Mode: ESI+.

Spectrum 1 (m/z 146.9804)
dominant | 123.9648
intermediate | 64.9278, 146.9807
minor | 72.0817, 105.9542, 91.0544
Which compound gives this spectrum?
Reads as inorganic or metal-containing ion. Confidence 0.80.

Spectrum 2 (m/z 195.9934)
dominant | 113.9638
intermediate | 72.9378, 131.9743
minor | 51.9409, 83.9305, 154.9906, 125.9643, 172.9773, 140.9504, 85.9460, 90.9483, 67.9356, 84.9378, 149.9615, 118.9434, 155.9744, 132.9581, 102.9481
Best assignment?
Reads as inorganic or metal-containing ion. Confidence 0.80.

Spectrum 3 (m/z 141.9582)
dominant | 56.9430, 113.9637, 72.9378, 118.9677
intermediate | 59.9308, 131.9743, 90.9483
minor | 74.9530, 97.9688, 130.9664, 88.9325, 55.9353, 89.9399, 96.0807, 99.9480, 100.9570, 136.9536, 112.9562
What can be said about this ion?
Reads as inorganic or metal-containing ion. Confidence 0.80.

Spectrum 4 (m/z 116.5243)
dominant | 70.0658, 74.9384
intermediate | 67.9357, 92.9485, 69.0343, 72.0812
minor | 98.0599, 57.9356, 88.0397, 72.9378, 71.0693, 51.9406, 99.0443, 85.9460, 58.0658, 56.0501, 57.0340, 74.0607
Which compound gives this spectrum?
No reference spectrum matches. Formula: undetermined.

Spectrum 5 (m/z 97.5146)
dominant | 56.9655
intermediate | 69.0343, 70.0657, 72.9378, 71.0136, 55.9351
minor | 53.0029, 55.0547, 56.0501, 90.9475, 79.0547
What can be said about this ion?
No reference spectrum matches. Formula: undetermined.

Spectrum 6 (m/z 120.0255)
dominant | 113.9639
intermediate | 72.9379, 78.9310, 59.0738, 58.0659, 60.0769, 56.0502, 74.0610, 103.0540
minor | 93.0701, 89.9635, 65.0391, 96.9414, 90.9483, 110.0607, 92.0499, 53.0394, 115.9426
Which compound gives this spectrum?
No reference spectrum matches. Formula: undetermined.

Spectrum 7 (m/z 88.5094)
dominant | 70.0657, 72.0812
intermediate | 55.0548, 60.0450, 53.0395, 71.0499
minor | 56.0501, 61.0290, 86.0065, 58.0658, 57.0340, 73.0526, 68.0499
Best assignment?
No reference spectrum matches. Formula: undetermined.

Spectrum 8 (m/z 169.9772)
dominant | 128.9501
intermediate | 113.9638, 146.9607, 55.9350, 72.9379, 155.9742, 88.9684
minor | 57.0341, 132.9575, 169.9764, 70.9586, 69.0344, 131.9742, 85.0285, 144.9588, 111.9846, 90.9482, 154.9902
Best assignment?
Reads as inorganic or metal-containing ion. Confidence 0.80.

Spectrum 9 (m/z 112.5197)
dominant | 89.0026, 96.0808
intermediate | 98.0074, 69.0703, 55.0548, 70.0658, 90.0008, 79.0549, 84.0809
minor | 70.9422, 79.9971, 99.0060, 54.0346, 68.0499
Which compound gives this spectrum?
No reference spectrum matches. Formula: undetermined.

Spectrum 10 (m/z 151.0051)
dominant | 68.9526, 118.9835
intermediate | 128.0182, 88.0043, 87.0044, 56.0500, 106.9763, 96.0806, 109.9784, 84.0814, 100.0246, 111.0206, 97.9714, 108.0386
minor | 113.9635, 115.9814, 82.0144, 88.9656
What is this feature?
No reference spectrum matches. Formula: undetermined.

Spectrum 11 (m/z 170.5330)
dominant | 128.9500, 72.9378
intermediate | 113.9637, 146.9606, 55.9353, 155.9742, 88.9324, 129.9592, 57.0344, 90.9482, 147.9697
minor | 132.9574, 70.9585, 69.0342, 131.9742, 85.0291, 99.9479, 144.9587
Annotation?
Reads as inorganic or metal-containing ion. Confidence 0.65.

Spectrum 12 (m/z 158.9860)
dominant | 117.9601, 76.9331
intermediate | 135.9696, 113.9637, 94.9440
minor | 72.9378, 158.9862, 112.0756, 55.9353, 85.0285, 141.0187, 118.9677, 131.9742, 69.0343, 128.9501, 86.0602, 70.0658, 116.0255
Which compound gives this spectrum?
Reads as inorganic or metal-containing ion. Confidence 0.80.

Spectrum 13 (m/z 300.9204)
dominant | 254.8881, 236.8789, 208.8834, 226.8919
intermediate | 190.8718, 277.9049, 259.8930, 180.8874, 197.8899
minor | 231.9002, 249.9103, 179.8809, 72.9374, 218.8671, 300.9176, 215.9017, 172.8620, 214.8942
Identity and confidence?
Reads as inorganic or metal-containing ion. Confidence 0.80.

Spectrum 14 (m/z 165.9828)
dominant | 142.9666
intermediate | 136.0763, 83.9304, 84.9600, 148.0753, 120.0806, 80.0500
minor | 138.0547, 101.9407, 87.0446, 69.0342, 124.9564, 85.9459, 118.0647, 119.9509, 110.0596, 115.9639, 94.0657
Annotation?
Reads as inorganic or metal-containing ion. Confidence 0.80.

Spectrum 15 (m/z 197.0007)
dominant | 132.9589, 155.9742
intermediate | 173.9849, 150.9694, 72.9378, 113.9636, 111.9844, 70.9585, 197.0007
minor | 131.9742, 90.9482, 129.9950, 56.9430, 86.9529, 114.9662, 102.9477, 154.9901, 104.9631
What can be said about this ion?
Reads as inorganic or metal-containing ion. Confidence 0.80.

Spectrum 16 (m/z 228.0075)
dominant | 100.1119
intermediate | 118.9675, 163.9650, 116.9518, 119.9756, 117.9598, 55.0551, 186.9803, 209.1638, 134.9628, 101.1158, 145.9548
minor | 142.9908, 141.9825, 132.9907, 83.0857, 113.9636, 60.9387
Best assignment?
Reads as inorganic or metal-containing ion. Confidence 0.80.

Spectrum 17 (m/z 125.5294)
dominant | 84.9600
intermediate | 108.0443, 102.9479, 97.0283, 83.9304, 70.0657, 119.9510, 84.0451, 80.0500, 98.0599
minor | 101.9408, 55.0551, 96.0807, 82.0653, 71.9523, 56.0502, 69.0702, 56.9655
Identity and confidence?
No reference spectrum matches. Formula: undetermined.

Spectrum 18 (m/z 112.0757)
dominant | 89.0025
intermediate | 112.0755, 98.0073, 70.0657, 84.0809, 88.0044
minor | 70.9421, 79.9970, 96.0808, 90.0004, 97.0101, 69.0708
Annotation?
Ion formula probably C6H10NO+. Much of the strong signal is not assigned to this ion.

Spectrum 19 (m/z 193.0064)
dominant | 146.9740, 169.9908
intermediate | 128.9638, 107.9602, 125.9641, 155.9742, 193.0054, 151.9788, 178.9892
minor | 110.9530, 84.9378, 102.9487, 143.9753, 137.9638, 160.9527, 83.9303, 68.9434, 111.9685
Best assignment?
Reads as inorganic or metal-containing ion. Confidence 0.80.

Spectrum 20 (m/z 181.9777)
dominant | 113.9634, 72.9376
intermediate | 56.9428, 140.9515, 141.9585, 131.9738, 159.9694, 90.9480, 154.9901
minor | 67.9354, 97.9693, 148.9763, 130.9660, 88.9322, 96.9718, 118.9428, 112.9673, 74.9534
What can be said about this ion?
Reads as inorganic or metal-containing ion. Confidence 0.80.

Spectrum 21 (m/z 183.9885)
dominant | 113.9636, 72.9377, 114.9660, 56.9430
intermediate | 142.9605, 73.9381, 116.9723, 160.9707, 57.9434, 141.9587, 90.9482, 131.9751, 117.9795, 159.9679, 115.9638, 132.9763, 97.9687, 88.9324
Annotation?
Reads as inorganic or metal-containing ion. Confidence 0.80.

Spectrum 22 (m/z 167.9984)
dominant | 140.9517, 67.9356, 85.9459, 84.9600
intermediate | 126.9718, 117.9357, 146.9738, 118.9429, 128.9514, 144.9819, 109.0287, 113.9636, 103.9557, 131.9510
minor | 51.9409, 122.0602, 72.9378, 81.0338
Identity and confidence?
Reads as inorganic or metal-containing ion. Confidence 0.80.

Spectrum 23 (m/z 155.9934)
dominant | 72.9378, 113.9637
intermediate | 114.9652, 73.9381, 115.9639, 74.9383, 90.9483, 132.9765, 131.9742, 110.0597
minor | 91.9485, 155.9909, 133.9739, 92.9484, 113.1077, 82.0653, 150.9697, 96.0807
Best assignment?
Reads as inorganic or metal-containing ion. Confidence 0.80.

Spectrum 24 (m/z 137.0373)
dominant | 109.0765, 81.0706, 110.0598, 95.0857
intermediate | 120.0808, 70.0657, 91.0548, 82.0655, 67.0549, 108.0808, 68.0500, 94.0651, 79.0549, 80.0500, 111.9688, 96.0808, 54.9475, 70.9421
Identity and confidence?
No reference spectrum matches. Formula: undetermined.

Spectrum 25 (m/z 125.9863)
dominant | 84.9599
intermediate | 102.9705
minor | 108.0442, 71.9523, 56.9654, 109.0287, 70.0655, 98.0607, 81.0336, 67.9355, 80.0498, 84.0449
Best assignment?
Probably not a sample metabolite as such: calcium adduct ion, CaC3H4NO2+. Confidence 0.65.
